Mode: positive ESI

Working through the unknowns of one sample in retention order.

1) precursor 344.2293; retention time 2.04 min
89.056:10;
116.068:8;
133.085:32;
160.123:8;
177.108:12;
178.119:11;
185.080:71 [C9H13O4+];
191.017:8;
211.075:11;
239.149:11 [C10H23O6+];
274.130:8;
327.199:100 [C14H31O8+];
328.202:30;
342.163:9
[M+NH4]+ of C14H30O8; best candidate, uncertain: heptaethylene glycol, OCCOCCOCCOCCOCCOCCOCCO. A better scan would help confirm this. Confidence 0.53.
Structure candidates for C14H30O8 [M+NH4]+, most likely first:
- heptaethylene glycol, OCCOCCOCCOCCOCCOCCOCCO, p=53%
- none of these, p=47%

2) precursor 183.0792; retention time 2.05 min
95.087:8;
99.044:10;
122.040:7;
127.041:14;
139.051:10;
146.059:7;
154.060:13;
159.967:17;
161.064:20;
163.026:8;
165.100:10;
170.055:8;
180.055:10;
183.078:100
No annotation.

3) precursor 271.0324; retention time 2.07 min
96.046:8;
108.043:16 [C4H4N4+•];
116.028:7 [C3H6N3S+];
123.040:5;
139.040:5;
140.985:4;
156.012:100 [C6H6NO2S+];
157.016:10;
167.072:8;
201.126:4;
209.090:4;
237.101:4;
269.138:8;
271.031:25 [C9H11N4O2S2+ (precursor)]
[M+H]+ of C9H10N4O2S2; best candidate, uncertain: sulfamethizole, Cc1nnc(NS(=O)(=O)c2ccc(N)cc2)s1. A better scan would help confirm this. Confidence 0.54.
Structure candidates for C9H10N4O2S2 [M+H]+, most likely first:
- sulfamethizole, Cc1nnc(NS(=O)(=O)c2ccc(N)cc2)s1, p=54%
- none of these, p=46%

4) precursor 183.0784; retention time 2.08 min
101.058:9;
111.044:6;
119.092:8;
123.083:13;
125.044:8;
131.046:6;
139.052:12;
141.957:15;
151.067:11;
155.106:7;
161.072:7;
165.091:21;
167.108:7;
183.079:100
Best ion formula, uncertain: C6H16O4P+. A better scan would help confirm this.

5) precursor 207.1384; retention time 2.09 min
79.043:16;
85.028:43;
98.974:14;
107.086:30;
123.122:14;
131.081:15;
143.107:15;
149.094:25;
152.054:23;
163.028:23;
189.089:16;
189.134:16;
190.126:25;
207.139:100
Best ion formula, uncertain: C13H19O2+.

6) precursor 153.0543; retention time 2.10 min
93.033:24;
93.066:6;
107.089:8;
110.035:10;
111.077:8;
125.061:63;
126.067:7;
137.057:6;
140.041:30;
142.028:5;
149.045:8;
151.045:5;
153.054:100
Ion formula C8H9O3+; adduct and structure open.

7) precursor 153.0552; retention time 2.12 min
93.033:18 [C6H5O+];
93.074:3;
93.091:5;
97.023:5;
100.036:5;
107.079:3;
111.045:16;
124.052:3;
125.034:3;
125.059:38 [C7H9O2+];
126.099:2;
131.034:8;
142.028:4;
153.055:100 [C8H9O3+ (precursor)]
Likely formula C8H8O3 ([M+H]+, ion C8H9O3+). A better scan would help confirm this. Confidence 0.79.
Structure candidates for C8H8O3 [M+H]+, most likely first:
- Vanillin, COc1cc(C=O)ccc1O, p=26%
- none of these, p=74%

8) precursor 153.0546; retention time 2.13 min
93.033:24 [C6H5O+];
93.070:3;
95.050:4 [C6H7O+];
109.100:4;
111.050:5;
117.071:4;
117.094:3;
122.031:4;
125.059:42 [C7H9O2+];
129.083:3;
140.041:8;
147.036:4;
149.048:8;
153.054:100 [C8H9O3+ (precursor)]
Likely formula C8H8O3 ([M+H]+, ion C8H9O3+). Confidence 0.84.
Structure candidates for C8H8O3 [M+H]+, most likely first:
- Vanillin, COc1cc(C=O)ccc1O, p=13%
- 5-methoxy-4-oxocyclohexa-1,5-diene-1-carbaldehyde, COC1=CC(C=O)=CCC1=O, p=7%
- 5-methoxy-3-methylcyclohexa-3,5-diene-1,2-dione, COC1=CC(=O)C(=O)C(C)=C1, p=5%
- 6,7-dihydro-4H-furo[3,4-c]pyran-1-carbaldehyde, O=Cc1occ2c1CCOC2, p=3%
- none of these, p=72%
